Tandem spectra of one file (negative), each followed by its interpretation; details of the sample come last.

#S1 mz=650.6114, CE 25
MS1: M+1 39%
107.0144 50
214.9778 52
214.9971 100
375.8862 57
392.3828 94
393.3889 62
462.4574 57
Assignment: Ion formula probably C41H80NO4-. A better scan would help confirm this. Eluted at 14.1 min.

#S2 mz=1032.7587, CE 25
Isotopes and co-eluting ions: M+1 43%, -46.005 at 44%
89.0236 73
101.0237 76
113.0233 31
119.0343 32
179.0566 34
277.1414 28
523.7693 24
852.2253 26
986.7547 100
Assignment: Ion formula probably C56H106NO15-. This ion alone may not settle the call. Eluted at 14.2 min.

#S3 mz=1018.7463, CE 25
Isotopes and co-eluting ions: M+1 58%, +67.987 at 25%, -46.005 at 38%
82.8813 18
89.0240 57 C3H5O3-
101.0239 47 C4H5O3-
102.0298 17
112.9854 31
113.0238 34
119.0345 32 C4H7O4-
149.9857 17
161.0464 19 C6H9O5-
174.9553 26
179.0569 34 C6H11O6-
244.1496 19
271.8907 20
553.3401 18
749.7584 20
755.3832 18
972.7402 100 C54H102NO13- (CH2O2 lost)
Assignment: Ion formula probably C55H104NO15-. Confidence 0.85. Eluted at 14.0 min.

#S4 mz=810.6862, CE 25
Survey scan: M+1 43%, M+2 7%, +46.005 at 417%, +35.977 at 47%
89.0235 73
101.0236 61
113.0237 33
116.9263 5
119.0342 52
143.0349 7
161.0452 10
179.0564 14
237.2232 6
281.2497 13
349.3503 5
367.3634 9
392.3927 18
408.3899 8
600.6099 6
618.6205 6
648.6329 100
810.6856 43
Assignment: [M-H]- of HexCer 42:1;O2, C48H93NO8. Eluted at 14.0 min.

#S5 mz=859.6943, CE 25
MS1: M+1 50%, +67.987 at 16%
78.9582 6
168.0429 19 C4H11NO4P-
799.6733 100 C46H92N2O6P- (C2H4O2 lost)
Assignment: Ion C48H96N2O8P-, likely [M+HCOO]- of C47H95N2O6P; structure open. Confidence 0.90. Eluted at 14.1 min.

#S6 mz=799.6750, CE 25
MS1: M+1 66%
78.9582 14
168.0429 37 C4H11NO4P-
253.2173 2 C16H29O2-
281.2491 3 C18H33O2-
339.3282 1
799.6733 100 precursor
Assignment: Ion C46H92N2O6P-, likely [M-H]- of C46H93N2O6P; structure open. Confidence 0.72. Eluted at 14.2 min.

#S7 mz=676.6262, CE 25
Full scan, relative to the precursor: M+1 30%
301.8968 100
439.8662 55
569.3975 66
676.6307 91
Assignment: Ion formula probably C43H82NO4-. A better scan would help confirm this. Some main peaks are unassigned, so the spectrum may be mixed. Eluted at 14.2 min.

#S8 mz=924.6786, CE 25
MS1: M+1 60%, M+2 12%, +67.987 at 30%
95.9102 7
112.9850 100 C2F3O2-
301.9438 14
305.2513 9 C17H34FO3-
331.2658 8
392.9444 7
517.1797 7
603.8430 7
659.6313 7
673.6493 7
841.4239 9
Assignment: Likely the lipid HexCer 42:1;O2 (C48H93NO8, [M+CF3COO]-). This ion alone may not settle the call. Confidence 0.87. Eluted at 14.0 min.

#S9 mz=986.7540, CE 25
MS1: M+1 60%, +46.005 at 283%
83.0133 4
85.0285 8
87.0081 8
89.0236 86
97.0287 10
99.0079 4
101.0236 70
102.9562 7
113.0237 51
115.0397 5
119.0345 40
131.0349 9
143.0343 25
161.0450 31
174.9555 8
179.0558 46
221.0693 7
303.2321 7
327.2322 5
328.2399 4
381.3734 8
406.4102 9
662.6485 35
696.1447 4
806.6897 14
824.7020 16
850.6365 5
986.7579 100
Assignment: Ion formula probably C59H103NO8P-. The selected precursor is its M+2 isotope peak. Eluted at 14.1 min.

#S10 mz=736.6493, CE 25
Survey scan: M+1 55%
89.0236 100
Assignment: Ion formula probably C45H86NO6-. This ion alone may not settle the call. Eluted at 14.0 min.

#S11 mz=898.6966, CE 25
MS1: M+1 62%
87.0080 100
187.2227 8
281.2499 21 C18H33O2-
305.2499 33 C20H33O2-
362.4386 9
365.3443 69 C24H45O2-
391.3593 72 C26H47O2-
633.6396 9
767.5790 11 C48H80O5P-
778.0426 12
804.2015 10
838.6673 60
Assignment: Ion formula probably C51H97NO9P-. Class: Glycerophospholipids. A better scan would help confirm this. Confidence 0.89. Eluted at 14.2 min.

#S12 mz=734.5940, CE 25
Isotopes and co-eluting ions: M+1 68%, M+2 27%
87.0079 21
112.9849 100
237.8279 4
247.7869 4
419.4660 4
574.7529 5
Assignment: Ion formula probably C42H81NNaO7-. This ion alone may not settle the call. Eluted at 14.1 min.

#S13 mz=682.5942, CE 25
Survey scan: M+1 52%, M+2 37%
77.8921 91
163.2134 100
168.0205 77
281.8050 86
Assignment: Composition C42H81ClNO3-; not identified further. This ion alone may not settle the call. Some main peaks are unassigned, so the spectrum may be mixed. Eluted at 14.1 min.

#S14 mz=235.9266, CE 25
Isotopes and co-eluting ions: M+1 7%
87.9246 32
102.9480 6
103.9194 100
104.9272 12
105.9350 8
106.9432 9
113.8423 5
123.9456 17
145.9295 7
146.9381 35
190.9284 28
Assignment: Likely inorganic or metal-containing ion. Confidence 0.80. Eluted at 14.1 min.

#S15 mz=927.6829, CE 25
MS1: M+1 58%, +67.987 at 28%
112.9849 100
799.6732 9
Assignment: Ion formula probably C49H97N2NaO10P-. This ion alone may not settle the call. Eluted at 14.1 min.

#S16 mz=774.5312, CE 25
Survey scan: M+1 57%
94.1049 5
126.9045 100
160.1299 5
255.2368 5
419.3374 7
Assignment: Ion formula probably C41H77NO10P-. A better scan would help confirm this. Some main peaks are unassigned, so the spectrum may be mixed. Eluted at 14.2 min.

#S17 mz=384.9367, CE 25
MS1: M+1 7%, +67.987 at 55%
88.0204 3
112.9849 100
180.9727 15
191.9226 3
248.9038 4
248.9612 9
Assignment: Probably not a sample metabolite as such: salt cluster ion, C6O6F9Na2-. Confidence 0.96. Eluted at 14.0 min.

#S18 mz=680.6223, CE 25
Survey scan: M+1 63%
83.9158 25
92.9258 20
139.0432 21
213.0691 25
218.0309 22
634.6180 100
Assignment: Ion formula probably C42H82NO5-. Eluted at 14.1 min.

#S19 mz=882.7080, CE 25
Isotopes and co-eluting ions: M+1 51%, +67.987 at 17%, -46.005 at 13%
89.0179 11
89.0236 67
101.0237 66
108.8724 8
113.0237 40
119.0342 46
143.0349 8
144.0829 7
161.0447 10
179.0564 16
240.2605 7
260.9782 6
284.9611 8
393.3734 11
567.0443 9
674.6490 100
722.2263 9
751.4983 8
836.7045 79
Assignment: Composition C51H96NO10-; not identified further. Eluted at 14.0 min.

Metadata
Source: Homo sapiens
Instrument: ABI Sciex 6600 TripleTOF
Genotype: wild type
Material: Cultured cells
Strain: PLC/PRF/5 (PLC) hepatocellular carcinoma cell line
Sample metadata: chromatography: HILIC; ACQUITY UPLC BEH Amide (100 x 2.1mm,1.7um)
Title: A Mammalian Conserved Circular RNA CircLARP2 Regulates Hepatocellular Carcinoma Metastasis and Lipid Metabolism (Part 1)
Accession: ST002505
